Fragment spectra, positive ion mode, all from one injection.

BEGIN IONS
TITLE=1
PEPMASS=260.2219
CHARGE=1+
57.0705 3 C4H9+
73.0287 15 C3H5O2+
102.0551 19 C4H8NO2+
103.0635 2
116.0707 67 C5H10NO2+
136.9213 2
154.9316 3
154.9426 3
172.9423 8
172.9542 2
177.9571 1
190.9531 3
195.9584 6
219.1362 1
237.9095 2
260.2219 100 precursor
END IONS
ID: [M+H]+ of C14H29NO3; a weak lead is CCCCCCCCCCNC(C(=O)O)C(C)O or something close to it. (p = 0.69). Eluted at 4.5 min.
Candidates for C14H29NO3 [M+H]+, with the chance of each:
- CCCCCCCCCCNC(C(=O)O)C(C)O, p=69%
- not listed, p=31%

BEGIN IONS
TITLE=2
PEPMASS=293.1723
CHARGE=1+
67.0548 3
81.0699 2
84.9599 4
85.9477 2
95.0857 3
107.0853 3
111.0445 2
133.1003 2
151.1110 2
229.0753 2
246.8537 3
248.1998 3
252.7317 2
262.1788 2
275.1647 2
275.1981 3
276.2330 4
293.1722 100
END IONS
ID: Best ion formula, uncertain: C15H26NaO4+. This ion alone may not settle the call. Eluted at 4.4 min.

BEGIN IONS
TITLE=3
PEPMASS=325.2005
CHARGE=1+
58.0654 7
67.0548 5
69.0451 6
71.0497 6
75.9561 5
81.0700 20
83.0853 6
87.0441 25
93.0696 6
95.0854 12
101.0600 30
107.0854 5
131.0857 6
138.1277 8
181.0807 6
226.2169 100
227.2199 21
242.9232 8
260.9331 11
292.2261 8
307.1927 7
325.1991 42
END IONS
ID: Best ion formula, uncertain: C18H29O5+. The call may need more than this one scan. Eluted at 4.4 min.

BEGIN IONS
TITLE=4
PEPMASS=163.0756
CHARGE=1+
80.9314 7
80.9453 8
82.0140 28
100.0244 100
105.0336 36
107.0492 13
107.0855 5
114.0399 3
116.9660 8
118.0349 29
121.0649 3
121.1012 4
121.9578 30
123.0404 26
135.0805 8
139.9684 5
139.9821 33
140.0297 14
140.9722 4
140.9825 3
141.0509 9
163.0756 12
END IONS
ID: Best ion formula, uncertain: C10H11O2+. The call may need more than this one scan. Much of the strong signal is not assigned to this ion. Eluted at 4.4 min.

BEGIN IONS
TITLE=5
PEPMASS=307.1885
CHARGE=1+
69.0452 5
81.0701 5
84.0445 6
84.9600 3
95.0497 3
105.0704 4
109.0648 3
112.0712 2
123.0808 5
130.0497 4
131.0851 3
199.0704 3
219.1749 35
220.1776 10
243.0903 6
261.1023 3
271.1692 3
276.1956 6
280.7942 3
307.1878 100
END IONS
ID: Small ions: 131.0851 C10H11+, 123.0808 C8H11O+, 105.0704 C8H9+, 95.0497 C6H7O+, 84.0445 C4H6NO+, 81.0701 C6H9+, 69.0452 C3H5N2+. No confident formula. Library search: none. Eluted at 4.3 min.

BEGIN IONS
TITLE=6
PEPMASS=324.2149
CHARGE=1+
62.9517 2
69.0453 4
74.9311 3
81.0699 4 C6H9+
87.0442 7 C4H7O2+
95.0862 4 C7H11+
101.0598 4 C5H9O2+
109.0247 3
109.1019 3 C8H13+
133.9681 3
163.0770 3
226.2174 24 C14H28NO+ (C2H3NaO3 lost)
238.9800 3
260.9323 4
305.2301 4
324.2155 100 precursor
END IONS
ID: Best ion formula, uncertain: C16H31NNaO4+. This ion alone may not settle the call. (p = 0.75). Eluted at 4.5 min.

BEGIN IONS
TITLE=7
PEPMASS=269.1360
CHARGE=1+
57.0703 4 C4H9+
67.0546 5 C5H7+
69.0449 12
69.0703 4 C5H9+
79.0545 5 C6H7+
81.0700 5 C6H9+
85.0650 3 C5H9O+
85.1012 12 C6H13+
91.0545 3 C7H7+
95.0855 14 C7H11+
97.0647 4 C6H9O+
113.0960 12 C7H13O+
123.1166 5 C9H15+
131.0859 3 C10H11+
137.0963 3 C9H13O+
149.0964 4 C10H13O+
168.1014 3
169.1594 4
183.1197 3
233.1540 4
251.1643 4
269.1360 100 precursor
END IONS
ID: Best ion formula, uncertain: C12H22NaO5+. This ion alone may not settle the call. (p = 0.64). Eluted at 4.4 min.

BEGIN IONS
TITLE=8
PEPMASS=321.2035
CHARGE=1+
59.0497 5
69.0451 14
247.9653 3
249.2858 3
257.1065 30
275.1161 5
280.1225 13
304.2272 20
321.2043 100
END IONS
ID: Small ions: 69.0451 C3H5N2+, 59.0497 C3H7O+. No confident formula. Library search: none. Eluted at 4.4 min.

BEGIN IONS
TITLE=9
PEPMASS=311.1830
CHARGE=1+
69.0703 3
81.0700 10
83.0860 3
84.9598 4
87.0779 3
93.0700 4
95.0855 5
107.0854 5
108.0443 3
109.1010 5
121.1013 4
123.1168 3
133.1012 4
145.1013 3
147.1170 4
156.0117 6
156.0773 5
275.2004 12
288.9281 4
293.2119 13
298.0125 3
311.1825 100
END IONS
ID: Small ions: 147.1170 C11H15+, 145.1013 C11H13+, 133.1012 C10H13+, 123.1168 C9H15+, 121.1013 C9H13+, 109.1010 C8H13+, 107.0854 C8H11+, 95.0855 C7H11+, 93.0700 C7H9+, 83.0860 C6H11+, 81.0700 C6H9+, 69.0703 C5H9+. No confident formula. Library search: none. Eluted at 4.4 min.

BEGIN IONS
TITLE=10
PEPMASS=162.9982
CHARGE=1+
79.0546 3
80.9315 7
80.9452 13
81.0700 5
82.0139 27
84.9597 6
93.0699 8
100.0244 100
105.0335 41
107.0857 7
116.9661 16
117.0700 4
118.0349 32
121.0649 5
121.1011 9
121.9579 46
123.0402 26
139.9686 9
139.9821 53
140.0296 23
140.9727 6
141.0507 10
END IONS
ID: Likely inorganic or metal-containing ion. This scan alone may not settle the call. (p = 0.78). Eluted at 4.3 min.

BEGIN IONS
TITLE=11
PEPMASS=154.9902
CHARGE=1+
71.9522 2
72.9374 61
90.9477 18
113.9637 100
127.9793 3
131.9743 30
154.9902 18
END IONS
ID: Likely inorganic or metal-containing ion. (p = 0.80). Eluted at 4.4 min.

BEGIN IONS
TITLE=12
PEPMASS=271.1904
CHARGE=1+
67.0546 20 C5H7+
69.0702 19 C5H9+
81.0701 29 C6H9+
83.0858 22 C6H11+
93.0700 40 C7H9+
95.0856 35 C7H11+
97.1012 25 C7H13+
107.0856 25 C8H11+
109.1011 29 C8H13+
119.0856 30 C9H11+
121.1012 33 C9H13+
123.1171 21 C9H15+
133.1012 62 C10H13+
137.0961 25 C9H13O+
147.1169 15 C11H15+
151.1119 21 C10H15O+
189.1638 77 C14H21+ (CH6O4 lost)
199.1480 24 C15H19+ (H8O4 lost)
207.1745 35 C14H23O+ (CH2O2 + H2O lost)
217.1589 15 C15H21O+ (3 H2O lost)
235.1694 60 C15H23O2+ (2 H2O lost)
271.1904 100 precursor
END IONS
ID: Ion C15H27O4+, likely [M+H]+ of C15H26O4; structure open. Class: Fatty Acyls. (p = 0.86). Eluted at 4.4 min.

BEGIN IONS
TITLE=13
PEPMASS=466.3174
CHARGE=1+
89.0599 11
302.2472 47 C20H32NO+
320.2602 8 C20H34NO2+
466.3164 100 precursor
END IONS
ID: Best ion formula, uncertain: C26H44NO6+. This scan alone may not settle the call. (p = 0.79). Eluted at 4.4 min.

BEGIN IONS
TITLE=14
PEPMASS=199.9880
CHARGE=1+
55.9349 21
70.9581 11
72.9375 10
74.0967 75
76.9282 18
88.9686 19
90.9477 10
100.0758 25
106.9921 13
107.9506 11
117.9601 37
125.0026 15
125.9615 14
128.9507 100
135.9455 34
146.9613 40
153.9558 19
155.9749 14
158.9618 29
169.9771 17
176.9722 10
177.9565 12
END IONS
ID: Likely inorganic or metal-containing ion. (p = 0.80). Eluted at 4.4 min.

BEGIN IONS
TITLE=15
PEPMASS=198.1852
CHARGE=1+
56.9653 32
69.0702 38 C5H9+
74.0967 57 C4H12N+
74.9312 53
81.0702 23 C6H9+
83.0856 26 C6H11+
91.0543 78 C7H7+
93.0699 21 C7H9+
95.0857 19 C7H11+
97.9914 28
100.0757 25 C5H10NO+ (C7H14 lost)
106.9921 18
107.0857 19 C8H11+ (C4H13NO lost)
115.9574 22
115.9641 100
125.0027 23
133.9681 21
135.1168 35 C10H15+ (C2H9NO lost)
152.1438 30 C10H18N+ (C2H6O lost)
158.0031 17
163.1480 20 C12H19+ (H2O + NH3 lost)
198.1851 27 precursor
END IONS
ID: Best ion formula, uncertain: C12H24NO+. (p = 0.50). Eluted at 4.3 min.

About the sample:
MS platform: Q Exactive
Run type: blank
Method: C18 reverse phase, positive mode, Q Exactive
Project: ONR Primary - plasma
